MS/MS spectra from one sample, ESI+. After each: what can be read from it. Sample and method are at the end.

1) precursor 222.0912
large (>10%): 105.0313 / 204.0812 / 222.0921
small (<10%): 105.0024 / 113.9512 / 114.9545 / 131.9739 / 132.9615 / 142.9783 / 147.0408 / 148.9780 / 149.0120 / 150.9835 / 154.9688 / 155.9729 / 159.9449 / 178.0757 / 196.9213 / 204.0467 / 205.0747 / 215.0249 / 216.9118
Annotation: Composition C15H12NO+; not identified further. This scan alone may not settle the call. RT = 751 s

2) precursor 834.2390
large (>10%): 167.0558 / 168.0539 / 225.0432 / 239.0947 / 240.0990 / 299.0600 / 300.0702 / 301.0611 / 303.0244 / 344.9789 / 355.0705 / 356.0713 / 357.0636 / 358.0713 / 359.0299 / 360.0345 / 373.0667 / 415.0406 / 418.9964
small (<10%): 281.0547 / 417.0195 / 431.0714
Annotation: Likely siloxane background ion. Estimated probability 0.95. RT = 778 s

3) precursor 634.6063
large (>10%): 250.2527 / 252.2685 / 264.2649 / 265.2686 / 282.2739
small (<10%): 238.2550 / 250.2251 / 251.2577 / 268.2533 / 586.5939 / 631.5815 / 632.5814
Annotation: Composition C41H80NO3+; not identified further. This scan alone may not settle the call. Some main peaks are unassigned, so the spectrum may be mixed. RT = 658 s

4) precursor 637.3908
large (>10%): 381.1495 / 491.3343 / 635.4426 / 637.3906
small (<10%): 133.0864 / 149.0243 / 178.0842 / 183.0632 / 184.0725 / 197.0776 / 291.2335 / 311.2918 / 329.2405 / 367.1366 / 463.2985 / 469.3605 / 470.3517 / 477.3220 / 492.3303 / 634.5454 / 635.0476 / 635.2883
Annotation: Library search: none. Formula: undetermined. Mass differences fit C6H10O4 to 491.3343. Small ions: 133.0864 C6H13O3+. RT = 479 s

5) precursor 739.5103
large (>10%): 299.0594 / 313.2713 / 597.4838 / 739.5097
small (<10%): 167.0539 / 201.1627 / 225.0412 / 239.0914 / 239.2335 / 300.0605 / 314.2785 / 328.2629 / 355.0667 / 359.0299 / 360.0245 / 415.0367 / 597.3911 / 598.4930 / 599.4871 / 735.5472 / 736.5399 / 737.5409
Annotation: Tentative composition C41H73NO8P+. The selected precursor is its M+1 isotope peak. RT = 535 s

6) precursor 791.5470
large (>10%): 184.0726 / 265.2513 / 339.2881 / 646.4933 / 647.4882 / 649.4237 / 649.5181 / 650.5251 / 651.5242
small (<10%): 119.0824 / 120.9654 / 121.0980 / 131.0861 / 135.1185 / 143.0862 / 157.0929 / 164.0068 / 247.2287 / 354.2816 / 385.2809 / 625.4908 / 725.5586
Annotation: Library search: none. Formula: undetermined. Mass differences fit C2H8NO4P to 650.5251. Small ions: 143.0862 C11H11+, 131.0861 C10H11+. RT = 738 s

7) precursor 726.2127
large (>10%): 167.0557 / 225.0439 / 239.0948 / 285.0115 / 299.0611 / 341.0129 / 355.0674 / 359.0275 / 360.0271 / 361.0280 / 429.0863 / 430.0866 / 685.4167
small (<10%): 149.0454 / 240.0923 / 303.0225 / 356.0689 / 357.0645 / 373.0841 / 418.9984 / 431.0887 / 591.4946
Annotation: Likely siloxane background ion. Estimated probability 0.95. RT = 612 s

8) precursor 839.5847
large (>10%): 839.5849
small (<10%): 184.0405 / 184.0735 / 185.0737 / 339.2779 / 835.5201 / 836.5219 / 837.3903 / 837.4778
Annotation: Tentatively the lipid PC 38:6;O (C46H80NO9P, [M+NH4]+). This scan alone may not settle the call. Estimated probability 0.69. RT = 492 s.
Assigned peaks: 839.5849 precursor | 184.0735 C5H15NO4P+

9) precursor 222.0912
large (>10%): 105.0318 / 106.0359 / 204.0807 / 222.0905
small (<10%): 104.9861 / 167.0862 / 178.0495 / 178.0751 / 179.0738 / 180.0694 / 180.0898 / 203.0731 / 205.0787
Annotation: Tentative composition C15H12NO+. The call may need more than this one scan. RT = 610 s

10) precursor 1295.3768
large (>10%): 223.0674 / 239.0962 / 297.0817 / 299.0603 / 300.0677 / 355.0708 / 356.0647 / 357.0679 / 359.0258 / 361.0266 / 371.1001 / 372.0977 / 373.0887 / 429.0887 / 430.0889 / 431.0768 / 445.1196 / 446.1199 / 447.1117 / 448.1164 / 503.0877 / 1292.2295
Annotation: Likely siloxane background ion. Estimated probability 0.95. RT = 680 s

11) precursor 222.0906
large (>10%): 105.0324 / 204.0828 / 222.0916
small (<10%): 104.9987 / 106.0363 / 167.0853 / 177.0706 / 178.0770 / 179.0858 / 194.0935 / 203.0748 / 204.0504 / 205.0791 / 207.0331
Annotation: Tentative composition C15H12NO+. The call may need more than this one scan. Estimated probability 0.70. RT = 555 s.
Assigned peaks: 222.0916 precursor | 179.0858 C14H11+ (loss of HNCO) | 178.0770 C14H10+• | 105.0324 C7H5O+

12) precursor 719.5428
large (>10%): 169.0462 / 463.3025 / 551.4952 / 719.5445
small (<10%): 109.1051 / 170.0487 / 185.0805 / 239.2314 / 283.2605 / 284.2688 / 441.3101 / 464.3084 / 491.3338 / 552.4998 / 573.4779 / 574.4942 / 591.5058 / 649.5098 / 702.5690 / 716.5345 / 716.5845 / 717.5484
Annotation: Tentative composition C41H76NaO8+. Estimated probability 0.54. RT = 607 s.
Ranked candidates for C41H76O8 [M+Na]+: 0.15 2,3-diacetyloxypropyl 12-hexadecanoyloxyoctadecanoate, CCCCCCCCCCCCCCCC(=O)OC(CCCCCC)CCCCCCCCCCC(=O)OCC(COC(C)=O)OC(C)=O | 0.04 CCCCCCCCCCCCCCCC(=O)OCC(COC(=O)CCCCCCCCCCCCCCC)OC(=O)CCCC(=O)OC | 0.81 not listed
Assigned peaks: 719.5445 precursor | 491.3338 C27H48NaO6+ | 463.3025 C25H44NaO6+ | 283.2605 C18H35O2+ | 185.0805 C9H13O4+ | 169.0462 C6H10NaO4+

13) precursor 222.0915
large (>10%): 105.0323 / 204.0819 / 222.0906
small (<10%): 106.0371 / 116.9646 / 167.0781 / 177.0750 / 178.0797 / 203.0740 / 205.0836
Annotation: Tentative composition C15H12NO+. The call may need more than this one scan. Estimated probability 0.80. RT = 654 s.
Assigned peaks: 222.0906 precursor | 105.0323 C7H5O+

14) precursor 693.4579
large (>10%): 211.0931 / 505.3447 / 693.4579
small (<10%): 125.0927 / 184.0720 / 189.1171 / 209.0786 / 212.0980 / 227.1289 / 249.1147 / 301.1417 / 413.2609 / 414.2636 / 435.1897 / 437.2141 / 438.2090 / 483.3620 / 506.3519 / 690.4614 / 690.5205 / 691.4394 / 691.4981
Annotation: Tentative composition C37H66NaO10+. This scan alone may not settle the call. RT = 483 s

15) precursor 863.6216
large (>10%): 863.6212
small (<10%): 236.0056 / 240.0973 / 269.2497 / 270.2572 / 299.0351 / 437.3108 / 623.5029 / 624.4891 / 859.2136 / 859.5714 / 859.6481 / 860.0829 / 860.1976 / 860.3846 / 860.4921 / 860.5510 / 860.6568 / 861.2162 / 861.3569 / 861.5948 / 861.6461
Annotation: Tentative composition C49H88N2O8P+. Another ion of the same compound would help confirm this. RT = 557 s

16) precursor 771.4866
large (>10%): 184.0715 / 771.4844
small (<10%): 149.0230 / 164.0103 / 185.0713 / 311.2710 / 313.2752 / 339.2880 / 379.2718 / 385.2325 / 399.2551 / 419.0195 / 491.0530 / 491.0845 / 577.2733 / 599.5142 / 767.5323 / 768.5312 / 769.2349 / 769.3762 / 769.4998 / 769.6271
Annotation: Tentatively the lipid PS 34:5 (C40H68NO10P, [M+NH4]+). Estimated probability 0.56. RT = 476 s.
Assigned peaks: 771.4844 precursor | 339.2880 C21H39O3+ | 311.2710 C23H35+ | 184.0715 C9H12O4+• | 164.0103 C4H7NO4P+ | 149.0230 C8H5O3+

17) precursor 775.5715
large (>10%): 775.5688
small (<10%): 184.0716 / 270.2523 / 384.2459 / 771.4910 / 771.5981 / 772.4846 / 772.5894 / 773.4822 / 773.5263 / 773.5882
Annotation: Tentative composition C45H80N2O6P+. RT = 560 s

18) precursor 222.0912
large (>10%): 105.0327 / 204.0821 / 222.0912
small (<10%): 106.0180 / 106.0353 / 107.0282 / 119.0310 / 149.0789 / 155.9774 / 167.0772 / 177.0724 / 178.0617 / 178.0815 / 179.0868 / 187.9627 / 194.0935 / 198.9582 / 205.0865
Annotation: Tentative composition C15H12NO+. This scan alone may not settle the call. Estimated probability 0.85. RT = 516 s.
Assigned peaks: 222.0912 precursor | 105.0327 C7H5O+

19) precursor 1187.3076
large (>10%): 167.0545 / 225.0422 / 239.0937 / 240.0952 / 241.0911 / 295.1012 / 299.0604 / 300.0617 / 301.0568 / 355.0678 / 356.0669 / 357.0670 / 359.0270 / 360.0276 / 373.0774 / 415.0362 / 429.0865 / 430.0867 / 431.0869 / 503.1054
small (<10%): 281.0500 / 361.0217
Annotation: Likely siloxane background ion. Estimated probability 0.95. RT = 551 s

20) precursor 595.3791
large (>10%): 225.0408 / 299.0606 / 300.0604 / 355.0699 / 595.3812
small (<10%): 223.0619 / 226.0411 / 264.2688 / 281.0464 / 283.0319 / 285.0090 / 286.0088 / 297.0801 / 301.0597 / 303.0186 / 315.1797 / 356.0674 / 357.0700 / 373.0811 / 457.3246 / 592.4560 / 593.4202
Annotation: Likely siloxane background ion. Estimated probability 0.95. RT = 521 s

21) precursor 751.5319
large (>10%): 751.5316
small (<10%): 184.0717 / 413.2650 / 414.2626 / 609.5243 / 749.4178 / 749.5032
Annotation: Tentatively the lipid SM 37:6;O3 (C42H75N2O7P, [M+H]+). This scan alone may not settle the call. Estimated probability 0.65. RT = 494 s.
Assigned peaks: 751.5316 precursor | 184.0717 C5H15NO4P+

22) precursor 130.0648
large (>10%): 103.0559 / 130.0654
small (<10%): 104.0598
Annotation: Composition C9H8N+; not identified further. This scan alone may not settle the call. RT = 770 s

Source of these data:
Source given for the study: animalia
MS platform: maXis
Preparation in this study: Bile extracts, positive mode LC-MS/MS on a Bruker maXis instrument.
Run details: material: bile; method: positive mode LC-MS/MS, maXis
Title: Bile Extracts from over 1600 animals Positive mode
Tags: Bile Acids, Animals, Bile Salts
